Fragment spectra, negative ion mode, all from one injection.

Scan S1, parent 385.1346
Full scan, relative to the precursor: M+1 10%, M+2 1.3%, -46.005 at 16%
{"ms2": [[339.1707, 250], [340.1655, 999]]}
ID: The ion is C14H25O12-. Another ion of the same compound would help confirm this. Some main peaks are unassigned, so the spectrum may be mixed. Eluted at 20.8 min. CE 35.

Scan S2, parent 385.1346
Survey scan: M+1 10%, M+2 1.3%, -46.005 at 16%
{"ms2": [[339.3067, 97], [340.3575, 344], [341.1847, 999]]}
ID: The ion is C14H25O12-. Another ion of the same compound would help confirm this. Some main peaks are unassigned, so the spectrum may be mixed. Eluted at 20.8 min. CE 35.

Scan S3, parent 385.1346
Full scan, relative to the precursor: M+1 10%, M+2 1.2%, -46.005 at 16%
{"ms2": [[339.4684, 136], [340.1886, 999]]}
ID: The ion is C14H25O12-. Another ion of the same compound would help confirm this. Some main peaks are unassigned, so the spectrum may be mixed. Eluted at 20.8 min. CE 35.

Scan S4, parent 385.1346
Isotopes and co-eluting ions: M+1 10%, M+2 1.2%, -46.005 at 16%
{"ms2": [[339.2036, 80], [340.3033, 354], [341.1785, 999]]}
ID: The ion is C14H25O12-. Another ion of the same compound would help confirm this. Some main peaks are unassigned, so the spectrum may be mixed. Eluted at 20.8 min. CE 35.

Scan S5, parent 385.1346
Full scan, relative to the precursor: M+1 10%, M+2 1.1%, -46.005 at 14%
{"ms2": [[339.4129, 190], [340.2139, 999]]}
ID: The ion is C14H25O12-. Another ion of the same compound would help confirm this. Some main peaks are unassigned, so the spectrum may be mixed. Eluted at 20.8 min. CE 35.

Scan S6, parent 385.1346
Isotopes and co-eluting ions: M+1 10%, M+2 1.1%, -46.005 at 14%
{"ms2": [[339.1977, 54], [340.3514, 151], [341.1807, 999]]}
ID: The ion is C14H25O12-. Another ion of the same compound would help confirm this. Some main peaks are unassigned, so the spectrum may be mixed. Eluted at 20.8 min. CE 35.

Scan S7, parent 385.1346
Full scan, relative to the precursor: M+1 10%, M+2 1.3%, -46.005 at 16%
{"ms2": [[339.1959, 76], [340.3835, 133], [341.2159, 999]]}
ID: The ion is C14H25O12-. Another ion of the same compound would help confirm this. Some main peaks are unassigned, so the spectrum may be mixed. Eluted at 20.9 min. CE 35.

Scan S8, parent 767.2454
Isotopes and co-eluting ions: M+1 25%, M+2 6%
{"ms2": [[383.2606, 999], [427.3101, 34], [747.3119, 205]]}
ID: Tentative composition C28H47O24-. Estimated probability 0.81. Eluted at 21.0 min. CE 35.

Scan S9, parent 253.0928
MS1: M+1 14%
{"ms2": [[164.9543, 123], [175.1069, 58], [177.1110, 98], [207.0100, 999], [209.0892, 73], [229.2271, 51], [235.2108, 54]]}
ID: Tentative composition C9H17O8-. A better scan would help confirm this. Some main peaks are unassigned, so the spectrum may be mixed. Eluted at 21.1 min. CE 35.

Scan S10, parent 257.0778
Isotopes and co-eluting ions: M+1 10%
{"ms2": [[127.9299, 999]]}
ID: Tentative composition C10H13N2O6-. A better scan would help confirm this. Some main peaks are unassigned, so the spectrum may be mixed. Eluted at 21.1 min. CE 35.

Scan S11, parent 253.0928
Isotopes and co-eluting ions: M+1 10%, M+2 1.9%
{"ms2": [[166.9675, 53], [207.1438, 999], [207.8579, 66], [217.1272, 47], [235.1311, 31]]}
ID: Tentative composition C9H17O8-. Some main peaks are unassigned, so the spectrum may be mixed. Eluted at 21.5 min. CE 35.

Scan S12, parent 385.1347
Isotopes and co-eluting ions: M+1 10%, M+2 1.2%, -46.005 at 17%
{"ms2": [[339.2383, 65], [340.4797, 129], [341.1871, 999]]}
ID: The ion is C14H25O12-. Another ion of the same compound would help confirm this. Some main peaks are unassigned, so the spectrum may be mixed. Eluted at 21.5 min. CE 35.

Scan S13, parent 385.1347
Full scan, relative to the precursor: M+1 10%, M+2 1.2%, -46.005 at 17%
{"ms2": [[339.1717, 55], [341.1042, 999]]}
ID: The ion is C14H25O12-. Another ion of the same compound would help confirm this. Some main peaks are unassigned, so the spectrum may be mixed. Eluted at 21.6 min. CE 35.

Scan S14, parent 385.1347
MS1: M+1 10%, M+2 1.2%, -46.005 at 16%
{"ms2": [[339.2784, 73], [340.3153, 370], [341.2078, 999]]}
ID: The ion is C14H25O12-. Another ion of the same compound would help confirm this. Some main peaks are unassigned, so the spectrum may be mixed. Eluted at 21.6 min. CE 35.

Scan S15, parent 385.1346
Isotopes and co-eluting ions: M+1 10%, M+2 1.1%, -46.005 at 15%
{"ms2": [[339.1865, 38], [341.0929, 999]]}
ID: The ion is C14H25O12-. Another ion of the same compound would help confirm this. Some main peaks are unassigned, so the spectrum may be mixed. Eluted at 21.6 min. CE 35.

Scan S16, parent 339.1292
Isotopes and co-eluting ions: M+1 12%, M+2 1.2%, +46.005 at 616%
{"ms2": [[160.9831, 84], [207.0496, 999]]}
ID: The ion is C13H23O10-. A better scan would help confirm this. Eluted at 21.6 min. CE 35.

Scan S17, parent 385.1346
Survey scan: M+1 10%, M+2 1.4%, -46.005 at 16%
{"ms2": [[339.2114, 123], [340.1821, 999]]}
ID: The ion is C14H25O12-. Another ion of the same compound would help confirm this. Some main peaks are unassigned, so the spectrum may be mixed. Eluted at 21.6 min. CE 35.

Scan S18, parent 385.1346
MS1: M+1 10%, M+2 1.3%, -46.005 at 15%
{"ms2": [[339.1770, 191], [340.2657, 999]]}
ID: The ion is C14H25O12-. Another ion of the same compound would help confirm this. Some main peaks are unassigned, so the spectrum may be mixed. Eluted at 21.7 min. CE 35.

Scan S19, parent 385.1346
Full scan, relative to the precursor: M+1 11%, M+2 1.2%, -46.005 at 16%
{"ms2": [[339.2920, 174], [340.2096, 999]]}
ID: The ion is C14H25O12-. Another ion of the same compound would help confirm this. Some main peaks are unassigned, so the spectrum may be mixed. Eluted at 21.7 min. CE 35.

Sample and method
Listed for the study as a whole: Petroselinum crispum, blank sample
Mass spectrometer: LTQ-FT (Thermo Fisher Scientific)
Sample metadata: treatment: cultivation shelf grown; organism: Petroselinum crispum; cultivar: Paramount; tissue: root
Title: LC-MS analysis of parsley
